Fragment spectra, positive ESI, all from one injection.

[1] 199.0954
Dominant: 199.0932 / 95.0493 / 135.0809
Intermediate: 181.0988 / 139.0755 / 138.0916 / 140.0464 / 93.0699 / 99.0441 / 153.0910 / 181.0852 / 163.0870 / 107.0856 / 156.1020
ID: Neutral losses: H2O to 181.0852, CH2O2 to 153.0910, C2H4O2 to 139.0755. Small ions: 139.0755 C8H11O2+, 135.0809 C9H11O+, 95.0493 C6H7O+. tR 26 s.

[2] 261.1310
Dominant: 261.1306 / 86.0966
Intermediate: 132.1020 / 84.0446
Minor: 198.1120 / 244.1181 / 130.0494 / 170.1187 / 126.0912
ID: Small ions: 132.1020 C6H14NO2+, 86.0966 C5H12N+, 84.0446 C4H6NO+. tR 51 s.

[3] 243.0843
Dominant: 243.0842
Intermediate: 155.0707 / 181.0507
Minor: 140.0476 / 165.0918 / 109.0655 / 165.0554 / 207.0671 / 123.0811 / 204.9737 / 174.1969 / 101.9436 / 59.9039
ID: Likely formula C9H16O6 ([M+Na]+, ion C9H16NaO6+). Another ion of the same compound would help confirm this. (p = 0.82). tR 53 s.

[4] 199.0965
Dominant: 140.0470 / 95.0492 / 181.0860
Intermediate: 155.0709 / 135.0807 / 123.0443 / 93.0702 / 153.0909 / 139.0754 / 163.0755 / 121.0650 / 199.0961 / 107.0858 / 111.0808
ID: Likely formula C10H14O4 ([M+H]+, ion C10H15O4+). A better scan would help confirm this. (p = 0.85). tR 58 s.

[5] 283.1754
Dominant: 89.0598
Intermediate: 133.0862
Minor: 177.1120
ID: [M+H]+ of C12H26O7, probably Hexaethylene glycol, OCCOCCOCCOCCOCCOCCO. Class: Organooxygen compounds. (p = 0.82). tR 72 s.
Structure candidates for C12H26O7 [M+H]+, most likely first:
- Hexaethylene glycol, OCCOCCOCCOCCOCCOCCO, p=82%
- not listed, p=18%

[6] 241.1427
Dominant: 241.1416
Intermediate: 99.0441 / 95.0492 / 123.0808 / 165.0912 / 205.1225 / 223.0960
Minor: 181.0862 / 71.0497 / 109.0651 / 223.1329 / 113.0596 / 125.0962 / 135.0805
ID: Neutral losses: H2O to 223.1329, 2 H2O to 205.1225. Small ions: 123.0808 C8H11O+, 99.0441 C5H7O2+, 95.0492 C6H7O+. tR 124 s.

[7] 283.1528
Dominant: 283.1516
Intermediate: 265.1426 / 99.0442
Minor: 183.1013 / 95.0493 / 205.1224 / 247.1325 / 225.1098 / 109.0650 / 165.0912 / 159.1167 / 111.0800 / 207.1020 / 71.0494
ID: Neutral losses: H2O to 265.1426, 2 H2O to 247.1325. Small ions: 109.0650 C7H9O+, 99.0442 C5H7O2+, 95.0493 C6H7O+. tR 131 s.

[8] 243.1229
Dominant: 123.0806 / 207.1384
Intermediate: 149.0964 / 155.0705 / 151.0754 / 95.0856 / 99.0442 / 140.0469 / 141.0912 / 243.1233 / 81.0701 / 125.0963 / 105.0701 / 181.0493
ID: Likely formula C12H18O5 ([M+H]+, ion C12H19O5+). (p = 0.85). tR 141 s.

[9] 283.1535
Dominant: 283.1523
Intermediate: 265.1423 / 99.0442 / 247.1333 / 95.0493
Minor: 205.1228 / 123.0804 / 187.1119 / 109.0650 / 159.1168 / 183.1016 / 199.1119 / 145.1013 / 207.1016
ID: Neutral losses: H2O to 265.1423, 2 H2O to 247.1333. Small ions: 123.0804 C8H11O+, 99.0442 C5H7O2+, 95.0493 C6H7O+. tR 146 s.

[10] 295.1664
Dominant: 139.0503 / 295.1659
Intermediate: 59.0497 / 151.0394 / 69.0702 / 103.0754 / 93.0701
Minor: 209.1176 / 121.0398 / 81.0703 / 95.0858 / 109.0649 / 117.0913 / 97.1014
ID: Tentative composition C15H23N2O4+. A better scan would help confirm this. (p = 0.65). tR 166 s.

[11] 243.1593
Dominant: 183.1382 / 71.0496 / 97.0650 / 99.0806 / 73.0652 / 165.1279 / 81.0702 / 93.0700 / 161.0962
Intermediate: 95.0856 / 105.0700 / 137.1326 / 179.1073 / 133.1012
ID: Likely formula C13H22O4 ([M+H]+, ion C13H23O4+). (p = 0.89). tR 177 s.

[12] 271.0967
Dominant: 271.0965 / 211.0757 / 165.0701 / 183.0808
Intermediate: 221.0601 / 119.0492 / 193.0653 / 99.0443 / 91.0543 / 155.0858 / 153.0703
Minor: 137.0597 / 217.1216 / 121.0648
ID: Tentatively COc1cc(C=Cc2ccc(O)c(C=O)c2)ccc1O or a related isomer (C16H14O4, [M+H]+). (p = 0.50). tR 182 s.
Structure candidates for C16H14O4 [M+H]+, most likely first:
- COc1cc(C=Cc2ccc(O)c(C=O)c2)ccc1O, p=12%
- COc1cc(C=Cc2ccc(O)cc2)cc(C=O)c1O (in silico), p=5%
- not listed, p=83%

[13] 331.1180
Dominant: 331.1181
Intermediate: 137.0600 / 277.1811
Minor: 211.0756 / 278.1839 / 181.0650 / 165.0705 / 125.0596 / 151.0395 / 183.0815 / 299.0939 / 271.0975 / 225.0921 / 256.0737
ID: Tentative composition C18H19O6+. (p = 0.86). tR 189 s.
Structure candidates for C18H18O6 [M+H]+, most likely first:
- COc1c2c(c(C=O)c3c(COC(C)=O)coc13)C(C)C(O)C=C2, p=10%
- not listed, p=90%

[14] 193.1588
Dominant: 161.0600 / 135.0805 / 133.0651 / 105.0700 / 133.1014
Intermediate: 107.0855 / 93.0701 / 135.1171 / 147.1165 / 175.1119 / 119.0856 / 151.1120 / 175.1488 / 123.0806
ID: Composition C13H21O+; not identified further. (p = 1.00). tR 204 s.

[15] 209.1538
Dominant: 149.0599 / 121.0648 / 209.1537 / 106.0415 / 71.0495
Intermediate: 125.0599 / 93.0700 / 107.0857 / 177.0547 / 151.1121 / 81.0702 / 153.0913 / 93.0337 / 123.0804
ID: Likely formula C13H20O2 ([M+H]+, ion C13H21O2+). (p = 0.81). tR 206 s.
Structure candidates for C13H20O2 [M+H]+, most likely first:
- CC(=O)C=CC12OC1(C)CCCC2(C)C, p=10%
- hydroxy-beta-ionone, CC(=O)C=CC1=C(C)CC(O)CC1(C)C, p=6%
- not listed, p=84%

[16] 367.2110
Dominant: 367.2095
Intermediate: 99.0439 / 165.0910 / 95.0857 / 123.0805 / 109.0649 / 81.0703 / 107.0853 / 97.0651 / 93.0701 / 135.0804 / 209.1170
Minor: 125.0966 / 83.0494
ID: Formula candidates: C20H31O6+ (score 0.52, explains 100%). The first would be C20H30O6 as [M+H]+. Small ions: 123.0805 C8H11O+, 99.0439 C5H7O2+, 95.0857 C7H11+. tR 215 s.

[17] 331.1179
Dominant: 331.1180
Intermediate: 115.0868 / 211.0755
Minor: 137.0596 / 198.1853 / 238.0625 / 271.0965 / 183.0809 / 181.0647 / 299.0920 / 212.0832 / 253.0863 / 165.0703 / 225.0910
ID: Likely formula C18H18O6 ([M+H]+, ion C18H19O6+). (p = 0.78). tR 220 s.

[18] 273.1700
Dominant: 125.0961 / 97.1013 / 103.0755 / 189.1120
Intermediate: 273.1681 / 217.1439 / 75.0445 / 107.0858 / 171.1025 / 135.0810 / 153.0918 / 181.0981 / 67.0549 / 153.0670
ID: Likely formula C14H24O5 ([M+H]+, ion C14H25O5+). A better scan would help confirm this. (p = 0.76). tR 223 s.

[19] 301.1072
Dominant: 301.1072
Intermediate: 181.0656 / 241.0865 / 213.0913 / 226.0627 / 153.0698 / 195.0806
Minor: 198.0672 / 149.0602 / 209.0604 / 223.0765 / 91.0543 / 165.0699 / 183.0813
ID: Likely formula C17H16O5 ([M+H]+, ion C17H17O5+). (p = 0.73). tR 224 s.
Structure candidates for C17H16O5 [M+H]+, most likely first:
- COc1cc(C=Cc2cc(C=O)c(O)c(OC)c2)ccc1O, p=8%
- COc1cc(C=Cc2cc(C=O)cc(OC)c2O)ccc1O (in silico), p=4%
- not listed, p=88%

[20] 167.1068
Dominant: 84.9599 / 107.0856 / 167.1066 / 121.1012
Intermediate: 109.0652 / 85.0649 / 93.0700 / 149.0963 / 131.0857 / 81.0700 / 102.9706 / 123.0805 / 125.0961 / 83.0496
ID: Composition C10H15O2+; not identified further. (p = 1.00). tR 259 s.

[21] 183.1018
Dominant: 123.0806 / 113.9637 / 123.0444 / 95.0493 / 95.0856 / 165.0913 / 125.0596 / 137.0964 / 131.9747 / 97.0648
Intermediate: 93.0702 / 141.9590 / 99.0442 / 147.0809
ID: Likely formula C10H14O3 ([M+H]+, ion C10H15O3+). (p = 0.79). tR 300 s.

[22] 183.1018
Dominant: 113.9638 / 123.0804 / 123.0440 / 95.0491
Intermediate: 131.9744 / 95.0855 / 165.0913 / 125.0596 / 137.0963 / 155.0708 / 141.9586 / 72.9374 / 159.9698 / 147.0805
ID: Likely formula C10H14O3 ([M+H]+, ion C10H15O3+). (p = 0.81). tR 336 s.

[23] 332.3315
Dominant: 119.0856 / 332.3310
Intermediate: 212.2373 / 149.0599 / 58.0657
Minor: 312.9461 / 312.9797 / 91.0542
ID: [M]+ of C23H42N; probably dodecyl-[(4-ethylphenyl)methyl]-dimethylazanium, CCCCCCCCCCCC[N+](C)(C)Cc1ccc(CC)cc1 or a near isomer. Class: Benzene and substituted derivatives. (p = 0.71). tR 339 s.
Structure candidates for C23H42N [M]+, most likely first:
- dodecyl-[(4-ethylphenyl)methyl]-dimethylazanium, CCCCCCCCCCCC[N+](C)(C)Cc1ccc(CC)cc1, p=71%
- not listed, p=29%

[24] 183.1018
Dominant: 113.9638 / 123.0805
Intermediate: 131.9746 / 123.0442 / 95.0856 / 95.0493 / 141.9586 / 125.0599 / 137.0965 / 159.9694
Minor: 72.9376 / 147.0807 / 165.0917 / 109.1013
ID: Likely formula C10H14O3 ([M+H]+, ion C10H15O3+). Much of the strong signal is not assigned to this ion. tR 378 s.

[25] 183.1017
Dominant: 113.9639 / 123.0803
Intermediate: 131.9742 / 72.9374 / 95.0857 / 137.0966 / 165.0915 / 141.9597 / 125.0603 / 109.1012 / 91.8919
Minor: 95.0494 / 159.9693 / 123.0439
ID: Likely formula C10H14O3 ([M+H]+, ion C10H15O3+). Much of the strong signal is not assigned to this ion. tR 410 s.

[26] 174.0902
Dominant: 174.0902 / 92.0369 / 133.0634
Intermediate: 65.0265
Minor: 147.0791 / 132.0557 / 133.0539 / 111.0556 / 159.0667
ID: Neutral losses: HCN to 147.0791. Small ions: 159.0667 C8H7N4+, 132.0557 C7H6N3+. tR 497 s.

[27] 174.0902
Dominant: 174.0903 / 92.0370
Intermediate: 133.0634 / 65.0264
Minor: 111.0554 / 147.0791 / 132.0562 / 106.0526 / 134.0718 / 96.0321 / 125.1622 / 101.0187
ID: Neutral losses: HCN to 147.0791. Small ions: 134.0718 C7H8N3+, 132.0562 C7H6N3+. tR 513 s.

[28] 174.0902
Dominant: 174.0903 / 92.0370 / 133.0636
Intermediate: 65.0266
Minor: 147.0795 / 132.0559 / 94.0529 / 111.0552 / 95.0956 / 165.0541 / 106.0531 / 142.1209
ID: Neutral losses: HCN to 147.0795. Small ions: 132.0559 C7H6N3+. tR 543 s.

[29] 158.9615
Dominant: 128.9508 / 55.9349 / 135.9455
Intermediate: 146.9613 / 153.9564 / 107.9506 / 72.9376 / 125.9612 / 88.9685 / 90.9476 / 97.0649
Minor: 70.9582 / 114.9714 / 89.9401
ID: Likely inorganic or metal-containing ion. (p = 0.80). tR 631 s.

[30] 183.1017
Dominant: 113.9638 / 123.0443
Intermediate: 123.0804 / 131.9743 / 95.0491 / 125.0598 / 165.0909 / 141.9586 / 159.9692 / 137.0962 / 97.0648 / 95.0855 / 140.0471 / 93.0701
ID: Likely formula C10H14O3 ([M+H]+, ion C10H15O3+). (p = 0.81). tR 644 s.

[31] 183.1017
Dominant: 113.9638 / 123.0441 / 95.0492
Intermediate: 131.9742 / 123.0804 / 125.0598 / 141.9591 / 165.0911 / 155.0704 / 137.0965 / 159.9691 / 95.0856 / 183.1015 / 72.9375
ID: Likely formula C10H14O3 ([M+H]+, ion C10H15O3+). (p = 0.82). tR 659 s.

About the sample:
Species: Homo sapiens
Mass spectrometer: Q Exactive
Study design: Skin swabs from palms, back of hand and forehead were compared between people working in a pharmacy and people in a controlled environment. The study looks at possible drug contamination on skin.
Material: skin swab
Title: Pharm vs Control Skin study
Tags: Skin, Metabolomics, Drugs
MassIVE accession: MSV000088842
